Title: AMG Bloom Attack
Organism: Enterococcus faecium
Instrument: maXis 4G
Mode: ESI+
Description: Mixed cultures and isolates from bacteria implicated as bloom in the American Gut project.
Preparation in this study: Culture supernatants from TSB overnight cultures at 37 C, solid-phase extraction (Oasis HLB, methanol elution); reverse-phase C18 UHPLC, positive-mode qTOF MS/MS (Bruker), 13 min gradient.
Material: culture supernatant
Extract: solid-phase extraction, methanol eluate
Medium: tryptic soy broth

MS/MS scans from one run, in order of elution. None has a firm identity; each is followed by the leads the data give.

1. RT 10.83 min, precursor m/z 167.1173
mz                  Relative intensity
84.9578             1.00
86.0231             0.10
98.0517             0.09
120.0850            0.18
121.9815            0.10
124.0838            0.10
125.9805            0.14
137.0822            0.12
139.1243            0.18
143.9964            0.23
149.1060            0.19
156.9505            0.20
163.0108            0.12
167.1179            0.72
Ion formula probably C9H15N2O+. This scan alone may not settle the call. Some main peaks are unassigned, so the spectrum may be mixed.

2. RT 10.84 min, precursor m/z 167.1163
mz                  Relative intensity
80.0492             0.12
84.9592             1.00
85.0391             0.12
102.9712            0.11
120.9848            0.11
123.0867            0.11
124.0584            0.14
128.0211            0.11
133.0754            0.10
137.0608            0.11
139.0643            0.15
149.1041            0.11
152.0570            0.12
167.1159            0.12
Ion formula probably C9H15N2O+. This scan alone may not settle the call. Some main peaks are unassigned, so the spectrum may be mixed.

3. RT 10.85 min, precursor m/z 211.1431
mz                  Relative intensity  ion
86.0956             0.12                C5H12N+ (C6H7NO2 lost)
98.0599             0.02                C5H8NO+ (C6H11NO lost)
98.0958             0.01                C6H12N+ (C5H7NO2 lost)
114.0937            0.02
138.1243            0.02
140.9506            0.02
151.0401            0.01
154.0757            0.02
155.1531            0.01                C9H19N2+ (C2O2 lost)
162.0037            0.02
178.0436            0.01
183.1560            0.02
205.9198            0.01
211.1432            1.00                C11H19N2O2+ (precursor)
Tentatively Cyclo(proline-leucine), CC(C)CC1NC(=O)C2CCCN2C1=O or a related isomer (C11H18N2O2, [M+H]+). Class: Carboxylic acids and derivatives.
Possible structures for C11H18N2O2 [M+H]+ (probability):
- Cyclo(proline-leucine), CC(C)CC1NC(=O)C2CCCN2C1=O: 0.57
- not listed: 0.43

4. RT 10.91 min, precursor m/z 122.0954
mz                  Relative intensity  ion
79.0515             0.06
88.9532             0.06
103.0520            0.15
105.0684            1.00                C8H9+ (NH3 lost)
105.1055            0.04
108.9559            0.05
122.0923            0.12
The ion is C8H12N+. This scan alone may not settle the call.

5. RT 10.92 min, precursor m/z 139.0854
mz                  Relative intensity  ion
80.0365             0.05
86.9281             0.07
93.0491             0.10
94.0628             0.05
95.9772             0.07
100.9411            0.04
107.0569            0.05
108.0688            0.05
109.0757            0.15                C6H9N2+ (CH2O lost)
111.0492            0.04
121.0406            0.06
121.0760            0.36                C7H9N2+ (H2O lost)
122.0804            0.06
139.0858            1.00                C7H11N2O+ (precursor)
Ion C7H11N2O+, likely [M+H]+ of C7H10N2O; structure open. This scan alone may not settle the call.
Possible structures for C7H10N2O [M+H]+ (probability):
- 3-(2-methyl-1H-imidazol-5-yl)prop-2-en-1-ol, Cc1ncc(C=CCO)[nH]1: 0.22
- (3,4-diaminophenyl)methanol, Nc1ccc(CO)cc1N: 0.10
- (4-amino-5-methyl-3-pyridinyl)methanol, Cc1cncc(CO)c1N: 0.08
- (3,5-dimethylpyridazin-4-yl)methanol, Cc1cnnc(C)c1CO: 0.06
- not listed: 0.54

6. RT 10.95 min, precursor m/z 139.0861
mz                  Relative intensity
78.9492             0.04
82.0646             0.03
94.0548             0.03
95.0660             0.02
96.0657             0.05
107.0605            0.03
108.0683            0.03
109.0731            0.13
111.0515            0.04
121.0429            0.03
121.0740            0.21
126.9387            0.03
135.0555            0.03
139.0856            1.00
The ion is C7H11N2O+. This scan alone may not settle the call.

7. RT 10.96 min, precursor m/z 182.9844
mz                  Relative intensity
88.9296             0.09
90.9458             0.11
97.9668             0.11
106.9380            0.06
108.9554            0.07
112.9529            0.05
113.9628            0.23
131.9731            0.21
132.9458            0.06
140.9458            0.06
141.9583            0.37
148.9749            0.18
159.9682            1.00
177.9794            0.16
Likely inorganic or metal-containing ion.

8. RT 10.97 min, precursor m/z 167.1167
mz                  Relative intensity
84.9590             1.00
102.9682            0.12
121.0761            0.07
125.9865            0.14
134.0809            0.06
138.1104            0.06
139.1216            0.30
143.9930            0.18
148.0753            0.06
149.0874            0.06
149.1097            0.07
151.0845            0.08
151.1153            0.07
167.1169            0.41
Ion formula probably C9H15N2O+. This scan alone may not settle the call. Some main peaks are unassigned, so the spectrum may be mixed.

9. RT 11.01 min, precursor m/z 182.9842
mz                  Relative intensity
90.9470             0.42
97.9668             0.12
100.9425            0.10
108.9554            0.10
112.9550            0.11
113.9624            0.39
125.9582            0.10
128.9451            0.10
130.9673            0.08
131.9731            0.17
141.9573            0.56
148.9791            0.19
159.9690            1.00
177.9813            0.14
Likely inorganic or metal-containing ion.

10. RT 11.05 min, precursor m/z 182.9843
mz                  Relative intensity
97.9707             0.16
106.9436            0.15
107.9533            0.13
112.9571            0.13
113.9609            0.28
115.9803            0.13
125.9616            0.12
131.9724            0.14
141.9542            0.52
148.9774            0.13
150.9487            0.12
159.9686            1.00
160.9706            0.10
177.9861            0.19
Likely inorganic or metal-containing ion. This scan alone may not settle the call.

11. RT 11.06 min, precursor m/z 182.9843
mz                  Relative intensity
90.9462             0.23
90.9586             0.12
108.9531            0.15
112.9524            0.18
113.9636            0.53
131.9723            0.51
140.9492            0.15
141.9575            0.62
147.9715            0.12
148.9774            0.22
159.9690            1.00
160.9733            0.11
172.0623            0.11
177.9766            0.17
Likely inorganic or metal-containing ion. This scan alone may not settle the call.

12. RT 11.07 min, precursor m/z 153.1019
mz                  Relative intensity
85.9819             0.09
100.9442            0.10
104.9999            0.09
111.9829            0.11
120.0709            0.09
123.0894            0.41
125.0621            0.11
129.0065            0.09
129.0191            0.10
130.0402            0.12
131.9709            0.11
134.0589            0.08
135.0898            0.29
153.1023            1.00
The ion is C8H13N2O+. This scan alone may not settle the call.

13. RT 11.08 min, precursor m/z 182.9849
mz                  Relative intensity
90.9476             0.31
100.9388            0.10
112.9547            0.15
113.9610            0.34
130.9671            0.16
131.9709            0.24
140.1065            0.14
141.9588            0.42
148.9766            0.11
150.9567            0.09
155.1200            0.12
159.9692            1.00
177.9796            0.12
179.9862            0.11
Likely inorganic or metal-containing ion.

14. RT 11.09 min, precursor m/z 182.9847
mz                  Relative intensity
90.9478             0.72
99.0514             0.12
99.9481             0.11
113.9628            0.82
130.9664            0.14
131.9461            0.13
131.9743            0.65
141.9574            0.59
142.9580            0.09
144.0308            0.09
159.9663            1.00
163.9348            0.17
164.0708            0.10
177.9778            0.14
Likely inorganic or metal-containing ion. This scan alone may not settle the call.

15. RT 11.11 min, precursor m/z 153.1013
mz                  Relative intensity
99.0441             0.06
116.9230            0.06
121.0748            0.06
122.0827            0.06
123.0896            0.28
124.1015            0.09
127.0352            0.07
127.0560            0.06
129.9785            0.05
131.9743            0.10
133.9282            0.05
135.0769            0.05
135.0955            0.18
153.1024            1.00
The ion is C8H13N2O+. This scan alone may not settle the call.

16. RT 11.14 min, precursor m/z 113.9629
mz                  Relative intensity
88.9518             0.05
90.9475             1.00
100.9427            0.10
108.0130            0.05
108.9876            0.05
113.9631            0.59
Likely iron adduct ion: FeC2H4NO+. This scan alone may not settle the call.

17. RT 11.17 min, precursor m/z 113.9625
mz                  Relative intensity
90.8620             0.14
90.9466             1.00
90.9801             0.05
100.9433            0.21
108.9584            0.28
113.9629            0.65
Likely iron adduct ion: FeC2H4NO+. This scan alone may not settle the call.

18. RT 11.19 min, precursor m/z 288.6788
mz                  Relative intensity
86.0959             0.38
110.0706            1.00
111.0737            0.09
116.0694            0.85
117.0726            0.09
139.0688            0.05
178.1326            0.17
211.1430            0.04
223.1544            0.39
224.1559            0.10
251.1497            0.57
By mass alone: 86.0959 C5H12N+. Commonly read as 86.0959 (leucine or isoleucine immonium), though other structures fit.

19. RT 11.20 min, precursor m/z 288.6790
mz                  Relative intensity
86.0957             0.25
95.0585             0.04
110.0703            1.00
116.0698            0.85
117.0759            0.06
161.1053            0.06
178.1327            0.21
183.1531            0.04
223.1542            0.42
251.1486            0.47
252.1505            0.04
By mass alone: 86.0957 C5H12N+. Commonly read as 86.0957 (leucine or isoleucine immonium), though other structures fit.

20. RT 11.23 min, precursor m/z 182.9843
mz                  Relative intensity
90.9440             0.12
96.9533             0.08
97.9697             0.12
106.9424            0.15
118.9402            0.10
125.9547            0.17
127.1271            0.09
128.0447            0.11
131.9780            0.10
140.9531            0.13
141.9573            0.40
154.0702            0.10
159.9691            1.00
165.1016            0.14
Likely inorganic or metal-containing ion. This scan alone may not settle the call.

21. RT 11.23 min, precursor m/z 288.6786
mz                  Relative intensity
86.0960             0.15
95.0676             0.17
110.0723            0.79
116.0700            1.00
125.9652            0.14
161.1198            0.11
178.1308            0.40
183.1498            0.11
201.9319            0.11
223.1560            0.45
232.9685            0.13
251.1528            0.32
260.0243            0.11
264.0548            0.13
By mass alone: 86.0960 C5H12N+. Commonly read as 86.0960 (leucine or isoleucine immonium), though other structures fit.

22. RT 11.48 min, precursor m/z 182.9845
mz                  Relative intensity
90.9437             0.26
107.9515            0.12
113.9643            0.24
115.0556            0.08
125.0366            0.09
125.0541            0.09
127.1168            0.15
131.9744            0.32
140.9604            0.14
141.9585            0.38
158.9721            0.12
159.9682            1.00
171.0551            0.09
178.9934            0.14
Likely inorganic or metal-containing ion.

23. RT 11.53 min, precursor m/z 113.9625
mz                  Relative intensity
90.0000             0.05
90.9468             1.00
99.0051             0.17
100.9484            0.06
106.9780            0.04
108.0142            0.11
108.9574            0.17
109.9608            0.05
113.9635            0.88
Likely inorganic or metal-containing ion.

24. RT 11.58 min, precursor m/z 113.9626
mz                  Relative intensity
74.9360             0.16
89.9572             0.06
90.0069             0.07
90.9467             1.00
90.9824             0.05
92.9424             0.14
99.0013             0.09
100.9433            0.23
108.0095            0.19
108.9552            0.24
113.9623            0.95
Likely iron adduct ion: FeC2H4NO+. This scan alone may not settle the call.

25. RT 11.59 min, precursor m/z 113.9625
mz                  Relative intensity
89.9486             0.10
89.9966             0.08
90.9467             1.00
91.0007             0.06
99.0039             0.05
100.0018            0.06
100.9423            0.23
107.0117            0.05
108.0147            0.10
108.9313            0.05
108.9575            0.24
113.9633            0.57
Likely inorganic or metal-containing ion.

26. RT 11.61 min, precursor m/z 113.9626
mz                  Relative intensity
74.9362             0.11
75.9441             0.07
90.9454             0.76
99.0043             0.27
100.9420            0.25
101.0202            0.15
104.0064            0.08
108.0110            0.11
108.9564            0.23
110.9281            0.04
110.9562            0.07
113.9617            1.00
Likely inorganic or metal-containing ion.

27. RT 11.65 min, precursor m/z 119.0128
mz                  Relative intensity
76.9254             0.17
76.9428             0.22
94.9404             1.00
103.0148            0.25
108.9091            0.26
Likely inorganic or metal-containing ion. This scan alone may not settle the call.

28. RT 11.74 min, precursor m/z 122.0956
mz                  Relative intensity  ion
105.0422            0.07
105.0691            1.00                C8H9+ (NH3 lost)
114.9754            0.04
122.0920            0.13
The ion is C8H12N+. This scan alone may not settle the call.

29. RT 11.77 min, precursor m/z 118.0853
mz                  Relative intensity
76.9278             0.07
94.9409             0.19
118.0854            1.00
The ion is C5H12NO2+. This scan alone may not settle the call.
